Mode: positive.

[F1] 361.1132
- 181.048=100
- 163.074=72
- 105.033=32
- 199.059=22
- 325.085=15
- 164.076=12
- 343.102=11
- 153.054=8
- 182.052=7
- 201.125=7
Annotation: Ion formula probably C15H21O10+. (p = 0.58). It comes off at 2.2 min.
Chance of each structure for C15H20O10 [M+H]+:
COc1cc(C(=O)OCC2OC(O)C(O)C(O)C2O)cc(OC)c1O: 0.30
not listed: 0.70
Annotated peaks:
105.033 C7H5O+
153.054 C8H9O3+
163.074 C10H11O2+
181.048 C9H9O4+
199.059 C9H11O5+
343.102 C15H19O9+

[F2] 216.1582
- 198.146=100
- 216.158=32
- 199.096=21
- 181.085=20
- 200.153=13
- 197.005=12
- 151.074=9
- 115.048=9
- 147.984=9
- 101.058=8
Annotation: Ion formula probably C11H22NO3+. (p = 0.52). It comes off at 2.2 min.
Annotated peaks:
101.058 C5H9O2+
198.146 C11H20NO2+
216.158 C11H22NO3+ precursor

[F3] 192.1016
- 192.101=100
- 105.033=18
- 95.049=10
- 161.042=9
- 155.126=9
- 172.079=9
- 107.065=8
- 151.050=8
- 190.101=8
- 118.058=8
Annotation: Ion formula probably C11H14NO2+. It comes off at 2.3 min.

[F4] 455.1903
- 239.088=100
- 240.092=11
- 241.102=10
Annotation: Likely metal adduct ion. (p = 0.53). It comes off at 2.7 min.

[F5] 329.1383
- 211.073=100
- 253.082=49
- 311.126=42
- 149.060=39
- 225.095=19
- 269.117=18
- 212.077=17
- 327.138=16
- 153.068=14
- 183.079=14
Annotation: Ion C19H21O5+, likely [M+H]+ of C19H20O5; structure open. (p = 0.88). It comes off at 3.1 min.
Chance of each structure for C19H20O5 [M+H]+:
O=C1CCc2ccc(O)c(c2)-c2cc(ccc2O)CC(O)C(O)C1: 0.34
Casuarinondiol, O=C1CCC(O)Cc2ccc(O)c(c2)-c2cc(ccc2O)CC1O: 0.05
not listed: 0.61
Annotated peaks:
149.060 C9H9O2+
153.068 C12H9+
183.079 C13H11O+
211.073 C14H11O2+
253.082 C16H13O3+
269.117 C17H17O3+
311.126 C19H19O4+

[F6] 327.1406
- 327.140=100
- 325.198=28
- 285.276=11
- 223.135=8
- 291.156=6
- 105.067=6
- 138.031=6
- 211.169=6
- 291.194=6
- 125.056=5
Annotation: Ion formula probably C14H24NaO7+. This spectrum alone may not be enough to confirm it. It comes off at 3.2 min.

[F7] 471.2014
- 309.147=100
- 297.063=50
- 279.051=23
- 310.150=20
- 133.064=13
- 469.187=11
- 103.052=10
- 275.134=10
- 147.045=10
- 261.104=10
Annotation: Ion formula probably C26H31O8+. (p = 0.64). It comes off at 3.9 min.
Annotated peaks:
103.052 C8H7+
133.064 C9H9O+
147.045 C9H7O2+
279.051 C13H11O7+
309.147 C20H21O3+

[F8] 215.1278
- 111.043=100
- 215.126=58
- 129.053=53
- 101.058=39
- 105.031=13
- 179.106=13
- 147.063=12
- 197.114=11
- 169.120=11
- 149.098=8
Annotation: Ion formula probably C11H19O4+. (p = 0.73). It comes off at 3.9 min.
Annotated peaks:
101.058 C5H9O2+
105.031 C7H5O+
111.043 C6H7O2+
129.053 C6H9O3+
147.063 C6H11O4+
169.120 C10H17O2+
179.106 C11H15O2+
215.126 C11H19O4+ precursor

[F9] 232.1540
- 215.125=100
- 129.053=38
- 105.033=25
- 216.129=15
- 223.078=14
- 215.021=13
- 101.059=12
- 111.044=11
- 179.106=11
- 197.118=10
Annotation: Ion formula probably C11H22NO4+. (p = 0.87). It comes off at 3.9 min.
Annotated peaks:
101.059 C5H9O2+
105.033 C7H5O+
111.044 C6H7O2+
129.053 C6H9O3+
179.106 C11H15O2+
197.118 C11H17O3+
215.125 C11H19O4+

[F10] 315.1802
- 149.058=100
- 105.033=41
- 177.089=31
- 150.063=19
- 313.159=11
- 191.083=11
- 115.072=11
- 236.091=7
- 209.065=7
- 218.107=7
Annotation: Ion formula probably C16H27O6+. This ion alone may not settle the call. (p = 0.90). It comes off at 4.2 min.
Annotated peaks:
105.033 C7H5O+
149.058 C9H9O2+

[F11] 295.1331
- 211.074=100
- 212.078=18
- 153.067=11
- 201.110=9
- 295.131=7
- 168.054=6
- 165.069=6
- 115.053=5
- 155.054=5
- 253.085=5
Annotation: Ion formula probably C19H19O3+. (p = 0.57). It comes off at 4.5 min.
Annotated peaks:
115.053 C9H7+
165.069 C13H9+
211.074 C14H11O2+
253.085 C16H13O3+
295.131 C19H19O3+ precursor

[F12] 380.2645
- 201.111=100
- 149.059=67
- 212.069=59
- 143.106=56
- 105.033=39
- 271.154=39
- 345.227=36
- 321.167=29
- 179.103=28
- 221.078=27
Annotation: Ion formula C18H38NO7+; adduct and structure open. This scan alone may not settle the call. Some main peaks are unassigned, so the spectrum may be mixed. It comes off at 4.7 min.

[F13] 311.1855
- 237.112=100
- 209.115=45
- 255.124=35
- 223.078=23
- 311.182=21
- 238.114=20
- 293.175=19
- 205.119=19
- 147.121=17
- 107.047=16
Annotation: Ion formula probably C17H27O5+. It comes off at 4.8 min.

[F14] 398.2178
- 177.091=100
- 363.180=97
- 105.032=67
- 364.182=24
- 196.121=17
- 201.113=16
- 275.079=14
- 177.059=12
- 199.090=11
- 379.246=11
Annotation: Ion formula probably C20H32NO7+. (p = 0.59). It comes off at 5.0 min.
Annotated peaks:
105.032 C7H5O+
177.091 C11H13O2+
363.180 C20H27O6+

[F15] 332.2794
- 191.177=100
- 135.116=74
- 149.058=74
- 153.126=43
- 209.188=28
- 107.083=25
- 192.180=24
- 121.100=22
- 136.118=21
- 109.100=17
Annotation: Ion formula probably C18H38NO4+. It comes off at 5.2 min.

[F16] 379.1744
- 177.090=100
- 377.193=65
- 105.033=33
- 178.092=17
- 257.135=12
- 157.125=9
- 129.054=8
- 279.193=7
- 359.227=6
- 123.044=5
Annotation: Ion formula probably C20H27O7+. (p = 0.60). It comes off at 5.3 min.
Annotated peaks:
105.033 C7H5O+
123.044 C7H7O2+
129.054 C6H9O3+
177.090 C11H13O2+
257.135 C13H21O5+
279.193 C17H27O3+

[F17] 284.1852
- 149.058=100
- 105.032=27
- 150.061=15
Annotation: Ion formula probably C15H26NO4+. (p = 0.84). It comes off at 5.5 min.
Chance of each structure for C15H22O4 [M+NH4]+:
2-(2-butan-2-yloxyethoxy)ethyl benzoate, CCC(C)OCCOCCOC(=O)c1ccccc1: 0.08
2-(2-butoxyethoxy)ethyl benzoate, CCCCOCCOCCOC(=O)c1ccccc1: 0.05
not listed: 0.87
Annotated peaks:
105.032 C7H5O+
149.058 C9H9O2+

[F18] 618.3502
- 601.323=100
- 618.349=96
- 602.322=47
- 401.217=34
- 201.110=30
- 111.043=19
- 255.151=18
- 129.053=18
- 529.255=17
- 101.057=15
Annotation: [M+NH4]+ of C30H48O12; best candidate, uncertain: (AA-BD)3 cyclic, O=C1CCCCC(=O)OCCCCOC(=O)CCCCC(=O)OCCCCOC(=O)CCCCC(=O)OCCCCO1. This scan alone may not settle the call. (p = 0.53). It comes off at 5.9 min.
Chance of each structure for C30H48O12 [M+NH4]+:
(AA-BD)3 cyclic, O=C1CCCCC(=O)OCCCCOC(=O)CCCCC(=O)OCCCCOC(=O)CCCCC(=O)OCCCCO1: 0.53
CCC1CC(=O)OC(CC)CC(=O)OC(CC)CC(=O)OC(CC)CC(=O)OC(CC)CC(=O)OC(CC)CC(=O)O1: 0.03
not listed: 0.44
Annotated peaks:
111.043 C6H7O2+
129.053 C6H9O3+
201.110 C10H17O4+
401.217 C20H33O8+
529.255 C26H41O11+
601.323 C30H49O12+
618.349 C30H52NO12+ precursor

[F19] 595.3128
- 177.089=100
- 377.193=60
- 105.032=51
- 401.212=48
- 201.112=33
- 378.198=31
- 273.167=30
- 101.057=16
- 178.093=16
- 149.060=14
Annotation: Ion formula probably C31H47O11+. This scan alone may not settle the call. (p = 0.65). It comes off at 6.0 min.
Annotated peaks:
105.032 C7H5O+
149.060 C9H9O2+
177.089 C11H13O2+
201.112 C10H17O4+
273.167 C14H25O5+
377.193 C21H29O6+
401.212 C20H33O8+

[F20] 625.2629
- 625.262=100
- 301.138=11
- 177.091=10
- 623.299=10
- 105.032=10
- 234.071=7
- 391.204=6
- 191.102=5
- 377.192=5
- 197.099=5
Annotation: Ion formula probably C32H42NaO11+. (p = 0.58). It comes off at 6.3 min.
Chance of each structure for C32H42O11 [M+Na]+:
CCCC(=O)OC1C2CC(OC(=O)c3ccccc3)C3(COC(C)=O)C(OC(C)=O)C(OC(C)=O)CC(C)C13OC2(C)C: 0.13
not listed: 0.87
Annotated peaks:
177.091 C11H13O2+
191.102 C10H16NaO2+
197.099 C7H17O6+
301.138 C16H22NaO4+
625.262 C32H42NaO11+ precursor

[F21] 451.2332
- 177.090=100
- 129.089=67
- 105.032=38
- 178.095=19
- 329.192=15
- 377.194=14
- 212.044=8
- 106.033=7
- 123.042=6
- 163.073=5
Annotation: Ion formula probably C24H35O8+. This ion alone may not settle the call. (p = 0.73). It comes off at 6.3 min.
Annotated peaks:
105.032 C7H5O+
123.042 C7H7O2+
129.089 C7H13O2+
163.073 C10H11O2+
177.090 C11H13O2+
329.192 C17H29O6+
377.194 C21H29O6+

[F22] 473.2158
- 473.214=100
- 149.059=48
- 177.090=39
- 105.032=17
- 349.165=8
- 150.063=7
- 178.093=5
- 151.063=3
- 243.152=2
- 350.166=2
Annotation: Ion C24H34NaO8+, likely [M+Na]+ of C24H34O8; structure open. This ion alone may not settle the call. (p = 0.72). It comes off at 6.4 min.
Annotated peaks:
149.059 C9H9O2+
349.165 C19H25O6+
473.214 C24H34NaO8+ precursor

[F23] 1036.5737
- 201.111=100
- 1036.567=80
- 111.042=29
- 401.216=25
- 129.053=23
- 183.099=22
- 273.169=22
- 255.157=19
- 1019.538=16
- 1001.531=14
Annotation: Ion formula probably C50H86NO21+. (p = 0.58). It comes off at 6.4 min.
Chance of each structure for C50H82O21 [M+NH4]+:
CC1CCC2(OC1)OC1CC3C4CCC5CC(OC6OC(COC7OC(C)C(O)C(O)C7O)C(OC7OCC(O)C(O)C7O)C(O)C6OC6OC(CO)C(O)C(O)C6O)CCC5(C)C4CCC3(C)C1C2C: 0.10
CC1CCC2(OC1)OC1CC3C4CCC5CC(OC6OC(CO)C(OC7OCC(OC8OC(C)C(O)C(O)C8O)C(O)C7O)C(O)C6OC6OC(CO)C(O)C(O)C6O)CCC5(C)C4CCC3(C)C1C2C: 0.04
CC1CCC2(OC1)OC1CC3C4CCC5CC(OC6OC(C)C(OC7OC(CO)C(OC8OC(CO)C(O)C(OC9OCC(O)C(O)C9O)C8O)C(O)C7O)C(O)C6O)CCC5(C)C4CCC3(C)C1C2C (in silico): 0.03
not listed: 0.83
Annotated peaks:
111.042 C6H7O2+
129.053 C6H9O3+
183.099 C10H15O3+
201.111 C10H17O4+
255.157 C14H23O4+
273.169 C14H25O5+
401.216 C20H33O8+
1001.531 C50H81O20+
1019.538 C50H83O21+
1036.567 C50H86NO21+ precursor

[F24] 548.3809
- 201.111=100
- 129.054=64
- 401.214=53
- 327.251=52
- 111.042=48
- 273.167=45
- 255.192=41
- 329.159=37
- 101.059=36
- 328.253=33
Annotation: Ion C28H54NO9+, likely [M+NH4]+ of C28H50O9; structure open. Likely class: Fatty Acyls. This scan alone may not settle the call. (p = 0.88). It comes off at 6.9 min.
Annotated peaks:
101.059 C5H9O2+
111.042 C6H7O2+
129.054 C6H9O3+
201.111 C10H17O4+
255.192 C15H27O3+
273.167 C14H25O5+
327.251 C19H35O4+

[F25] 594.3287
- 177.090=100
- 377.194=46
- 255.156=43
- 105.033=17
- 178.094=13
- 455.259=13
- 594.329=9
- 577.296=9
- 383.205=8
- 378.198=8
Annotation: Ion formula probably C31H48NO10+. (p = 0.59). It comes off at 7.0 min.
Annotated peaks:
105.033 C7H5O+
177.090 C11H13O2+
255.156 C14H23O4+
377.194 C21H29O6+
383.205 C20H31O7+
455.259 C24H39O8+
577.296 C31H45O10+
594.329 C31H48NO10+ precursor

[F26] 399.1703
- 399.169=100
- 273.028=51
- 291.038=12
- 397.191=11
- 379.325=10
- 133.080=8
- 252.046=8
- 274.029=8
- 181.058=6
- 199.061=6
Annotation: Ion formula probably C21H29NaO4P+. This ion alone may not settle the call. It comes off at 7.2 min.

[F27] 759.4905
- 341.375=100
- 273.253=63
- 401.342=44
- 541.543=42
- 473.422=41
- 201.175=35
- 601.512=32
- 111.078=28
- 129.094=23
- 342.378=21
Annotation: Ion formula probably C40H71O13+. This ion alone may not settle the call. (p = 0.73). It comes off at 7.7 min.
Annotated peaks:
111.078 C7H11O+
273.253 C20H33+
341.375 C23H49O+
401.342 C27H45O2+
473.422 C28H57O5+

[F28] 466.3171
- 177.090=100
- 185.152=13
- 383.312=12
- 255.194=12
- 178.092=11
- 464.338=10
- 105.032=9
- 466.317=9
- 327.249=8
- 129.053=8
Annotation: Ion C26H44NO6+, likely [M+NH4]+ of C26H40O6; structure open. (p = 0.77). It comes off at 7.9 min.
Annotated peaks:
105.032 C7H5O+
129.053 C6H9O3+
177.090 C11H13O2+
185.152 C11H21O2+
255.194 C15H27O3+
327.249 C19H35O4+
383.312 C23H43O4+
466.317 C26H44NO6+ precursor

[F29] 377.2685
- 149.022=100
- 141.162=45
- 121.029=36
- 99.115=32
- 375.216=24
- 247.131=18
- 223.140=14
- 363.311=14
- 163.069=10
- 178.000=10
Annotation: Ion C23H37O4+, likely [M+H]+ of C23H36O4; structure open. Likely class: Benzene and substituted derivatives. (p = 0.83). It comes off at 8.2 min.
Chance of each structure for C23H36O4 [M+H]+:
1-O-heptyl 2-O-octan-3-yl benzene-1,2-dicarboxylate, CCCCCCCOC(=O)c1ccccc1C(=O)OC(CC)CCCCC: 0.14
2-O-decyl 1-O-pentyl benzene-1,2-dicarboxylate, CCCCCCCCCCOC(=O)c1ccccc1C(=O)OCCCCC: 0.10
1-O-heptyl 2-O-octan-4-yl benzene-1,2-dicarboxylate, CCCCCCCOC(=O)c1ccccc1C(=O)OC(CCC)CCCC: 0.06
1-O-butyl 2-O-undecyl benzene-1,2-dicarboxylate, CCCCCCCCCCCOC(=O)c1ccccc1C(=O)OCCCC: 0.04
not listed: 0.66
Annotated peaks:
99.115 C7H15+
121.029 C7H5O2+
141.162 C10H21+
149.022 C8H5O3+
247.131 C15H19O3+

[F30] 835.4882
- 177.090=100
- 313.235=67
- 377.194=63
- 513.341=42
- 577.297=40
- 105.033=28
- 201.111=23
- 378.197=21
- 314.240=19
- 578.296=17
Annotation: Ion C45H71O14+, likely [M+H]+ of C45H70O14; structure open. (p = 0.78). It comes off at 8.3 min.
Annotated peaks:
105.033 C7H5O+
177.090 C11H13O2+
201.111 C10H17O4+
313.235 C18H33O4+
377.194 C21H29O6+
513.341 C28H49O8+
577.297 C31H45O10+

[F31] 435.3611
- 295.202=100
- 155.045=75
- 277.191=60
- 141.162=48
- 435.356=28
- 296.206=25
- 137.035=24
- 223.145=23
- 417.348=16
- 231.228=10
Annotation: Ion C24H52O4P+, likely [M+H]+ of C24H51O4P; structure open. (p = 0.73). It comes off at 8.4 min.
Annotated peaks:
137.035 C4H10O3P+
141.162 C10H21+
155.045 C4H12O4P+
277.191 C14H30O3P+
295.202 C14H32O4P+
417.348 C24H50O3P+
435.356 C24H52O4P+ precursor

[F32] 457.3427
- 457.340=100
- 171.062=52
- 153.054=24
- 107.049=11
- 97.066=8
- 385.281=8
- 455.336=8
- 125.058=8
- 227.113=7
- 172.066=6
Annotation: Ion formula probably C24H51NaO4P+. This ion alone may not settle the call. It comes off at 8.4 min.

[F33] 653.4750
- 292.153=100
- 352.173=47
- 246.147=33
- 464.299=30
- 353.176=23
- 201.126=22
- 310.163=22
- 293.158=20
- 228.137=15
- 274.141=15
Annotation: Ion formula probably C36H65N2O8+. (p = 0.72). It comes off at 8.5 min.
Annotated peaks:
201.126 C14H17O+
228.137 C15H18NO+
246.147 C15H20NO2+
274.141 C16H20NO3+
292.153 C16H22NO4+
310.163 C16H24NO5+
352.173 C18H26NO6+
464.299 C26H42NO6+

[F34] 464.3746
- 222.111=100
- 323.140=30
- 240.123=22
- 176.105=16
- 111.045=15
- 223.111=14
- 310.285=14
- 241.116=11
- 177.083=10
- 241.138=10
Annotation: Ion formula probably C28H50NO4+. (p = 0.60). It comes off at 8.6 min.
Annotated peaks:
111.045 C6H7O2+
176.105 C11H14NO+
222.111 C12H16NO3+
223.111 C16H15O+
240.123 C12H18NO4+

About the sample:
Organism or sample type: Homo sapiens
Mass spectrometer: maXis
Material: skin swab
Project: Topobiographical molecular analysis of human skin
